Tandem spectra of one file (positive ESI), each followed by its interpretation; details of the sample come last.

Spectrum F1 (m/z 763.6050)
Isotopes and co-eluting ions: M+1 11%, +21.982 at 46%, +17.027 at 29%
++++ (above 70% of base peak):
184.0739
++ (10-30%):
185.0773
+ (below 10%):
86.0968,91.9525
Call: Likely the lipid PC 34:0 (C42H84NO8P, [M+H]+). What was isolated is the M+1 isotope of that ion. Eluted at 13.3 min. Collision energy 27.5.

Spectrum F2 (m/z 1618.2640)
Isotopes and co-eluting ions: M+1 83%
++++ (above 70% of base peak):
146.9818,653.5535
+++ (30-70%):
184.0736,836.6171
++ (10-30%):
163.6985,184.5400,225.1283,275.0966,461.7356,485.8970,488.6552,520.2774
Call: Best ion formula, uncertain: C92H176N2NaO14P2+. Another ion of the same compound would help confirm this. Some main peaks are unassigned, so the spectrum may be mixed. Eluted at 13.3 min. Collision energy 27.5.

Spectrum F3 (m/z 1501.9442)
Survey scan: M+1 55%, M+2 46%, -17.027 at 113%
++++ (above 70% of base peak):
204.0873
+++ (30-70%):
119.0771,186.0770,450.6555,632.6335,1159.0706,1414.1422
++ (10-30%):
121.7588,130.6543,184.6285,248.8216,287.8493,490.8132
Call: Best ion formula, uncertain: C73H137N4O27+. Another ion of the same compound would help confirm this. Some main peaks are unassigned, so the spectrum may be mixed. Eluted at 13.3 min. Collision energy 27.5.

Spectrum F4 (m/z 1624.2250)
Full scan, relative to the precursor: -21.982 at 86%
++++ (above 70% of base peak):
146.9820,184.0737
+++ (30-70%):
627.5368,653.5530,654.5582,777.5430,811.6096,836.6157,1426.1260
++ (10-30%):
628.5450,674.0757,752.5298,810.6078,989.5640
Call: Best ion formula, uncertain: C92H173N2O16P2+. Another ion of the same compound would help confirm this. Some main peaks are unassigned, so the spectrum may be mixed. Eluted at 13.6 min. Collision energy 27.5.

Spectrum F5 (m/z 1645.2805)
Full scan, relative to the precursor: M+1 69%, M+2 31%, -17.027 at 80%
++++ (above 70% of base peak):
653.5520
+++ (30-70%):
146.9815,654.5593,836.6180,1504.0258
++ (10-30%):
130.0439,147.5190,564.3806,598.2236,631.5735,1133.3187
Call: Best ion formula, uncertain: C92H180N3O16P2+. Another ion of the same compound would help confirm this. Some main peaks are unassigned, so the spectrum may be mixed. Eluted at 13.6 min. Collision energy 27.5.

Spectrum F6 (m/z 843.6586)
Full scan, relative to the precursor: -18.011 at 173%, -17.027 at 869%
++++ (above 70% of base peak):
184.0739 [C5H15NO4P+]
++ (10-30%):
91.9475,91.9537,185.0777
+ (below 10%):
121.0024,186.0788,302.0852,438.0470,474.9923,697.7810
Call: Tentatively the lipid PC 37:1 (C45H88NO8P, [M+CH3CN+H]+). Another ion of the same compound would help confirm this. Eluted at 13.9 min. Collision energy 27.5.

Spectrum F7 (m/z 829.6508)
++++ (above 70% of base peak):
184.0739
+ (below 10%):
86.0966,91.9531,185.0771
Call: Best ion formula, uncertain: C47H91NO8P+. The spectrum may be mixed. Eluted at 14.2 min. Collision energy 27.5.

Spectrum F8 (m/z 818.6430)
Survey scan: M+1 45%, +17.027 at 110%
++++ (above 70% of base peak):
818.6513 [precursor]
+++ (30-70%):
184.0740
+ (below 10%):
60.0449 [C2H6NO+],61.9106,78.9165,90.9611,91.9537,180.8716,196.0627,264.2709 [C18H34N+],272.1626,282.2818 [C18H36NO+],434.8571,638.6083
Call: Best ion formula, uncertain: C47H90NNaO6P+. Another ion of the same compound would help confirm this. Eluted at 14.3 min. Collision energy 27.5.

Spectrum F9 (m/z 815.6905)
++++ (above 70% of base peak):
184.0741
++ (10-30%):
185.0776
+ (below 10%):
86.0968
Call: Likely the lipid SM 42:2;O2 (C47H93N2O6P, [M+H]+). What was isolated is the M+2 isotope of that ion. The spectrum may be mixed. Eluted at 14.3 min. Collision energy 27.5.

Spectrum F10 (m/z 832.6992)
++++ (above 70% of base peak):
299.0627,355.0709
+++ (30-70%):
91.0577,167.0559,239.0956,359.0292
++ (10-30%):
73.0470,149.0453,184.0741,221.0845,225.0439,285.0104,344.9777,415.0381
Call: Likely siloxane background ion. The spectrum may be mixed. Eluted at 14.3 min. Collision energy 27.5.

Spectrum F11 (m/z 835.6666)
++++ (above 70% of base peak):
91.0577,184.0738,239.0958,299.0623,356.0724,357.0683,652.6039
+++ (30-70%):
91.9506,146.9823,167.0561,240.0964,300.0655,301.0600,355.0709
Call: Ion formula C47H93N2NaO6P+; adduct and structure open. A better scan would help confirm this. The spectrum may be mixed. Eluted at 14.4 min. Collision energy 27.5.

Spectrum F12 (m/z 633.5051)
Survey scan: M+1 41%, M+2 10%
++++ (above 70% of base peak):
633.5090 [precursor]
+++ (30-70%):
411.3482,433.3308 [C25H46NaO4+],439.3794
++ (10-30%):
71.0858 [C5H11+],95.0858 [C7H11+],155.1435 [C10H19O+],183.1745 [C12H23O+],461.3603 [C27H50NaO4+]
+ (below 10%):
57.0705 [C4H9+],81.0703 [C6H9+],85.1016 [C6H13+],91.9540,109.1014 [C8H13+]
Call: Likely formula C37H70O6 ([M+Na]+, ion C37H70NaO6+). Class: Glycerolipids. Eluted at 14.7 min. Collision energy 27.5.

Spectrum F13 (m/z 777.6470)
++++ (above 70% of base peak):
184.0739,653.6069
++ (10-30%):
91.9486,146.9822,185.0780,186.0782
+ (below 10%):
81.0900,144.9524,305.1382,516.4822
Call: Tentatively the lipid PC O-35:1 (C43H86NO7P, [M+NH4]+). The spectrum may be mixed. Eluted at 14.8 min. Collision energy 27.5.

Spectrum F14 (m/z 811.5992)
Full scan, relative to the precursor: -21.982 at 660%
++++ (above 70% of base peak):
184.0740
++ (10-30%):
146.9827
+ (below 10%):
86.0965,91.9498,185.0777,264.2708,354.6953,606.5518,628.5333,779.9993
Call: Tentatively the lipid PC 38:4 (C46H84NO8P, [M+H]+). What was isolated is the M+1 isotope of that ion. Eluted at 14.9 min. Collision energy 27.5.

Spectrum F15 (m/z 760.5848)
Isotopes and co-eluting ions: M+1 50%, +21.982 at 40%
++++ (above 70% of base peak):
184.0740 [C5H15NO4P+]
+ (below 10%):
86.0967
Call: Best ion formula, uncertain: C42H83NO8P+. Class: Glycerophospholipids. Eluted at 15.2 min. Collision energy 27.5.

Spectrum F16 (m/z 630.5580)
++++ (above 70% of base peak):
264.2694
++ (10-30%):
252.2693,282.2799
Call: Best ion formula, uncertain: C37H74NO6+. What was isolated is the M+2 isotope of that ion. The spectrum may be mixed. Eluted at 15.3 min. Collision energy 27.5.

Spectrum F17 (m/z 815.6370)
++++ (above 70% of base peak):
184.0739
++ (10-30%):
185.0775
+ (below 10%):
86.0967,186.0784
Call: Likely the lipid PC 38:2 (C46H88NO8P, [M+H]+). What was isolated is the M+1 isotope of that ion. The spectrum may be mixed. Eluted at 15.4 min. Collision energy 27.5.

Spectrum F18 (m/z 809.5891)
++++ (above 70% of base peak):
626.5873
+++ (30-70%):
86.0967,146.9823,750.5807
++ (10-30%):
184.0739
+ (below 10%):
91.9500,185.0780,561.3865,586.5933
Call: Likely the lipid PC 38:5 (C46H82NO8P, [M+H]+). What was isolated is the M+1 isotope of that ion. The spectrum may be mixed. Eluted at 15.5 min. Collision energy 27.5.

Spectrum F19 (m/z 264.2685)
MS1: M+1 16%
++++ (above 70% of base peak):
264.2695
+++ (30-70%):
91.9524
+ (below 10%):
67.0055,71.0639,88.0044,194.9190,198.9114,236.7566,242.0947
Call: Ion formula C18H34N+; adduct and structure open. May be an in-source fragment. Eluted at 15.5 min. Collision energy 27.5.

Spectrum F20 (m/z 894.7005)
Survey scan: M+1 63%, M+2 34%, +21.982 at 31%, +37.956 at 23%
++++ (above 70% of base peak):
184.0740 [C5H15NO4P+]
++ (10-30%):
643.6088 [C43H79O3+]
+ (below 10%):
86.0968 [C5H12N+],91.9533,117.9155,123.0587,146.9829,197.0800 [C10H13O4+],197.9557,244.0232,298.9434,579.4407 [C31H64O7P+],582.4095 [C29H61NO8P+],767.6116 [C49H84O4P+]
Call: Likely formula C52H96NO8P ([M+H]+, ion C52H97NO8P+). Class: Glycerophospholipids. Eluted at 16.1 min. Collision energy 27.5.

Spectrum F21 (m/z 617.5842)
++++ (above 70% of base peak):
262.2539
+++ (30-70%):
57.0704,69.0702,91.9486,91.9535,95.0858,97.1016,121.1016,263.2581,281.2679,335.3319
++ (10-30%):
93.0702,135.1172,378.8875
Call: Small ions: 121.1016 C9H13+, 97.1016 C7H13+, 95.0858 C7H11+, 93.0702 C7H9+, 69.0702 C5H9+, 57.0704 C4H9+. Formula: undetermined. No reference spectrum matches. Eluted at 16.4 min. Collision energy 27.5.

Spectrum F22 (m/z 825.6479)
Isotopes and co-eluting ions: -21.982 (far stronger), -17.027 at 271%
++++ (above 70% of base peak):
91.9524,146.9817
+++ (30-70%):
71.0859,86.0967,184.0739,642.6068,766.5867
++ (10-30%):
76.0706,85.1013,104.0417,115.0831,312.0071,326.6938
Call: Best ion formula, uncertain: C47H90N2O7P+. Another ion of the same compound would help confirm this. Eluted at 16.5 min. Collision energy 27.5.

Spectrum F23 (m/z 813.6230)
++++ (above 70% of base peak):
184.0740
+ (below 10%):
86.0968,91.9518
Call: Lipid PC 38:3 (C46H86NO8P, [M+H]+); chains and positions are not fixed. What was isolated is the M+1 isotope of that ion. The spectrum may be mixed. Eluted at 16.5 min. Collision energy 27.5.

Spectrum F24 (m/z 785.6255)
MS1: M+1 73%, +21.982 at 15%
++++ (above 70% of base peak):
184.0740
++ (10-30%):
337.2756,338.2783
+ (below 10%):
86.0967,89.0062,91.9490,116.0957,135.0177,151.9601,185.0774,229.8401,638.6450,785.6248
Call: Ion formula C45H87NO7P+; adduct and structure open. Class: Glycerophospholipids. What was isolated is the M+1 isotope of that ion. Eluted at 16.7 min. Collision energy 27.5.

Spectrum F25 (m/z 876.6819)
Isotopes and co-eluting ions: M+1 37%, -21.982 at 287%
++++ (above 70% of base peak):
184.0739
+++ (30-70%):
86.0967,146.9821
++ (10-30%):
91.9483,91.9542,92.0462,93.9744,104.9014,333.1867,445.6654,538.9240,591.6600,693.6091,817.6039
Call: Likely formula C52H94NO7P ([M+H]+, ion C52H95NO7P+). Eluted at 16.8 min. Collision energy 27.5.

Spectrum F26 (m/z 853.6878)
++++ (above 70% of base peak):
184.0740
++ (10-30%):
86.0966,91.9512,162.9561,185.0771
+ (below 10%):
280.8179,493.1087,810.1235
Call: Likely the lipid PC O-42:4 (C50H94NO7P, [M+H]+). What was isolated is the M+1 isotope of that ion. The spectrum may be mixed. Eluted at 16.9 min. Collision energy 27.5.

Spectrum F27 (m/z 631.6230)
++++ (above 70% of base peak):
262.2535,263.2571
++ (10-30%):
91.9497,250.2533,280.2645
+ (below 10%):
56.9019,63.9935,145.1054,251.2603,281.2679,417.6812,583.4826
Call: Tentatively the lipid Cer 42:2;O2 (C42H81NO3, [M+H-H2O]+). What was isolated is the M+1 isotope of that ion. Eluted at 17.0 min. Collision energy 27.5.

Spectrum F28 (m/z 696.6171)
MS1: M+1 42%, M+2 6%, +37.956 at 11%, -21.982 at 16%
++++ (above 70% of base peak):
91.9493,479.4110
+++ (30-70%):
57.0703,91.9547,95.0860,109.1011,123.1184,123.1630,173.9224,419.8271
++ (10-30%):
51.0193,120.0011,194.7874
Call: Best ion formula, uncertain: C42H82NO6+. A better scan would help confirm this. Some main peaks are unassigned, so the spectrum may be mixed. Eluted at 17.2 min. Collision energy 27.5.

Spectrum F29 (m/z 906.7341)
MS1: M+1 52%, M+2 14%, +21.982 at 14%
++++ (above 70% of base peak):
184.0738 [C5H15NO4P+]
++ (10-30%):
86.0969 [C5H12N+],91.9508,655.6183 [C41H84O3P+],779.6208
+ (below 10%):
265.1739
Call: Likely formula C54H100NO7P ([M+H]+, ion C54H101NO7P+). Eluted at 17.3 min. Collision energy 27.5.

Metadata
Organism or sample type: Mus musculus
Acquired on: Thermo Q Exactive Orbitrap
Medium: linoleic acid-enriched diet
Material: blood plasma
Treatment: dimethyl fumarate
Run details: chromatography: Reversed phase; Thermo Acclaim C30 (150 x 2.1mm,3um); sample source: Plasma; diet: LA
Project: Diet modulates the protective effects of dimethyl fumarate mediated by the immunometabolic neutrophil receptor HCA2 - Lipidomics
